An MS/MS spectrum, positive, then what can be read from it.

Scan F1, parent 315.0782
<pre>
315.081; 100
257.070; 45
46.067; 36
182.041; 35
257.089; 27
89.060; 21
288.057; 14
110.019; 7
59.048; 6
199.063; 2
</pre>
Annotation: Best ion formula, uncertain: C10H16N2NaO8+.

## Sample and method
Sample origin: Homo sapiens
Mass spectrometer: 6545 Q-TOF LC/MS
Dataset: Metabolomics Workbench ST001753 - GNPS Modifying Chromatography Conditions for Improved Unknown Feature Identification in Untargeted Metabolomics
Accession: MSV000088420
